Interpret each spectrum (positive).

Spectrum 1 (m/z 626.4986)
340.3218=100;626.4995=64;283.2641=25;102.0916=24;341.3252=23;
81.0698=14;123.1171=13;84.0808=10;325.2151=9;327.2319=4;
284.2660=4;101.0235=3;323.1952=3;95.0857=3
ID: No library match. Ranked ion formulas (unconfirmed): C36H68NO7+ (score 0.65, explains 89%). Assuming C36H68NO7+: peaks explained: 340.3218 C21H42NO2+, 327.2319 C22H31O2+, 325.2151 C22H29O2+, 283.2641 C18H35O2+, 123.1171 C9H15+, 102.0916 C5H12NO+, 84.0808 C5H10N+, 81.0698 C6H9+. Retention 1084 s.

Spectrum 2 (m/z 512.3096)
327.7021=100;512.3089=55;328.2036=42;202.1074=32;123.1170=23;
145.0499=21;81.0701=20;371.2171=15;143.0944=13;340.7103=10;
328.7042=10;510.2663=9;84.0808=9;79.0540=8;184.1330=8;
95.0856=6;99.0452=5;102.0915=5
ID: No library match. No confident formula. By mass alone: 123.1170 C9H15+, 95.0856 C7H11+, 84.0808 C5H10N+, 81.0701 C6H9+, 79.0540 C6H7+. Retention 816 s.

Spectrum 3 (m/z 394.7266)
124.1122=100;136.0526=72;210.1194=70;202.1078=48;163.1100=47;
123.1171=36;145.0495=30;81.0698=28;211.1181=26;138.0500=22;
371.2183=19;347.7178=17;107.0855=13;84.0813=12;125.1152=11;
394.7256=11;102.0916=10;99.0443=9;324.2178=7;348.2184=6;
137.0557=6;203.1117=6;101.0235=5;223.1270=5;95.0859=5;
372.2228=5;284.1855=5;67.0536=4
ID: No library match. No confident formula. By mass alone: 124.1122 C8H14N+, 123.1171 C9H15+, 107.0855 C8H11+, 102.0916 C5H12NO+, 101.0235 C4H5O3+, 84.0813 C5H10N+, 81.0698 C6H9+. Retention 947 s.

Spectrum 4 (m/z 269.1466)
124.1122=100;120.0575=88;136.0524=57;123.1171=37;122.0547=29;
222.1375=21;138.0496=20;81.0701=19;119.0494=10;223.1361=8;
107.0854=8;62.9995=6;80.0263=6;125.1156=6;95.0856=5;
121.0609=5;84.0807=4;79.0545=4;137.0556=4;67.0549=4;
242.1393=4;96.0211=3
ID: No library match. No confident formula. By mass alone: 124.1122 C8H14N+, 95.0856 C7H11+, 81.0701 C6H9+. Retention 841 s.

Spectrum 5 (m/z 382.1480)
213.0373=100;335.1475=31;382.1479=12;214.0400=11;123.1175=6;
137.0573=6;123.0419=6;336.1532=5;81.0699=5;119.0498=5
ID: Tentative composition C16H25NNaO8+. Retention 833 s.
Assigned peaks: 81.0699: C6H9+; 119.0498: C8H7O+; 123.0419: C5H8NaO2+; 123.1175: C9H15+; 137.0573: C6H10NaO2+; 213.0373: C7H10NaO6+; 382.1479: C16H25NNaO8+ (precursor)

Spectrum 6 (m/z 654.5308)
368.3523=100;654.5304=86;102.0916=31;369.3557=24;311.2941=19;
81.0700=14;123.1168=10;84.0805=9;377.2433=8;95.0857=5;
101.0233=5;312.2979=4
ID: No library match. Ranked ion formulas (unconfirmed): C38H72NO7+ (score 0.79, explains 84%). Top candidate: [M+H]+ of C38H71NO7. Assuming C38H72NO7+: main product ions: 368.3523 C23H46NO2+, 311.2941 C20H39O2+, 123.1168 C9H15+, 102.0916 C5H12NO+, 101.0233 C4H5O3+, 95.0857 C7H11+, 84.0805 C5H10N+, 81.0700 C6H9+. Retention 1165 s.

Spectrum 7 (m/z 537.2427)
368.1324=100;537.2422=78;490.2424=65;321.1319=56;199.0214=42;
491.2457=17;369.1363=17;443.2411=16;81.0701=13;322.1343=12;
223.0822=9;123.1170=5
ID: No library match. No confident formula. By mass alone: 123.1170 C9H15+, 81.0701 C6H9+. Retention 1001 s.

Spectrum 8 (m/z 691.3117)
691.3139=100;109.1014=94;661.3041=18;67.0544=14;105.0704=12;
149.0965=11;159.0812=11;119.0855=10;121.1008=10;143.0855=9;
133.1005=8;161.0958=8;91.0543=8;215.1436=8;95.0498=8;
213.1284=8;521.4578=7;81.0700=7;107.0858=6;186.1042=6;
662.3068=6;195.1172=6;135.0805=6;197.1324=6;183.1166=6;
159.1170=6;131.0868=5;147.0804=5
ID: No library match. Ranked ion formulas (unconfirmed): C39H47O11+ (score 0.28, explains 96%). Losses from the precursor: CH2O to 661.3041. By mass alone: 159.1170 C12H15+, 149.0965 C10H13O+, 143.0855 C11H11+, 133.1005 C10H13+, 121.1008 C9H13+, 119.0855 C9H11+, 109.1014 C8H13+, 107.0858 C8H11+, 105.0704 C8H9+, 95.0498 C6H7O+, 91.0543 C7H7+, 81.0700 C6H9+, 67.0544 C5H7+. Retention 1084 s.

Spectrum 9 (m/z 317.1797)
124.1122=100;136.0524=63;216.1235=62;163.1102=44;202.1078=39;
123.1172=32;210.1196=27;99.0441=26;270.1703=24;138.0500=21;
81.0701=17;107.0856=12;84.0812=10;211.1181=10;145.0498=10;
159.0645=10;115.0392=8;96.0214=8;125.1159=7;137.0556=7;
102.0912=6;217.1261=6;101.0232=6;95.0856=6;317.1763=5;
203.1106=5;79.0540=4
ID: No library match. No confident formula. By mass alone: 124.1122 C8H14N+, 123.1172 C9H15+, 115.0392 C5H7O3+, 107.0856 C8H11+, 101.0232 C4H5O3+, 95.0856 C7H11+, 84.0812 C5H10N+, 81.0701 C6H9+. Retention 818 s.

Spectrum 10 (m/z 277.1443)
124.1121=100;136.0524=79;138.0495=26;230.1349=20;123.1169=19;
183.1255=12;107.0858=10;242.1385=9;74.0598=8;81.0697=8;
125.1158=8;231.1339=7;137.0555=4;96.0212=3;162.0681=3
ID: Tentative composition C16H21O4+. The call may need more than this one scan. Much of the strong signal is not assigned to this ion. Retention 1172 s.

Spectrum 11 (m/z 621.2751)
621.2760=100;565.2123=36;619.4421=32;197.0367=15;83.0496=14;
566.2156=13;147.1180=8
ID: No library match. No confident formula. Losses from the precursor: C4H8 to 565.2123. By mass alone: 83.0496 C5H7O+. Retention 1104 s.

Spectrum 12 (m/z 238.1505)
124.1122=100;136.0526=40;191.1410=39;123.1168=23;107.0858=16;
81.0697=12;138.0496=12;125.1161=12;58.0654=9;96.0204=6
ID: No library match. No confident formula. By mass alone: 81.0697 C6H9+. Retention 770 s.

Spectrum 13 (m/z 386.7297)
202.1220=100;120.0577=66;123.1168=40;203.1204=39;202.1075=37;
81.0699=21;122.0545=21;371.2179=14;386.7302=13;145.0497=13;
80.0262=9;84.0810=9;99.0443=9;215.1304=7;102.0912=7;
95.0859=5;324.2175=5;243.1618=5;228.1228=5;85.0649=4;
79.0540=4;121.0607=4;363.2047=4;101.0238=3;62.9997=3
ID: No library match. No confident formula. By mass alone: 123.1168 C9H15+, 95.0859 C7H11+, 84.0810 C5H10N+, 81.0699 C6H9+. Retention 708 s.

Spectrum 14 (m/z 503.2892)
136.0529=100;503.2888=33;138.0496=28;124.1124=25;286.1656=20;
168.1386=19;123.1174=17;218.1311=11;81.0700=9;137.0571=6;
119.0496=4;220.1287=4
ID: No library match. No confident formula. By mass alone: 124.1124 C8H14N+, 123.1174 C9H15+, 81.0700 C6H9+. Retention 996 s.

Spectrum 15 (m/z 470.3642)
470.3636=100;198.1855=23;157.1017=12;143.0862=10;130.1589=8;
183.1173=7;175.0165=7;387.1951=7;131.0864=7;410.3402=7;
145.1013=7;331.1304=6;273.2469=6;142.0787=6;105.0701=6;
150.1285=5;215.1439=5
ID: Tentative composition C30H48NO3+. Retention 900 s.
Assigned peaks: 105.0701: C8H9+; 130.1589: C8H20N+; 131.0864: C10H11+; 142.0787: C11H10+•; 143.0862: C11H11+; 145.1013: C11H13+; 150.1285: C10H16N+; 157.1017: C12H13+; 183.1173: C14H15+; 198.1855: C12H24NO+; 215.1439: C15H19O+; 273.2469: C19H31N+•; 410.3402: C28H44NO+ (loss of C2H4O2); 470.3636: C30H48NO3+ (precursor)

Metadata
Organism: Pseudo-nitzschia multistriata
Mass spectrometer: Bruker Daltonics maXis series
Preparation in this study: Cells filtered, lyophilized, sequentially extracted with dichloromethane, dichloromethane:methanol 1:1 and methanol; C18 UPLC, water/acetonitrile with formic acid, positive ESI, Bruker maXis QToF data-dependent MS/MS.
Material: cell pellet endo-metabolites
Medium: artificial sea water
Title: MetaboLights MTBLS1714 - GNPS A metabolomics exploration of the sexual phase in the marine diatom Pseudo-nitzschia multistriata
Keywords: GNPS Metabolomics MetaboLights
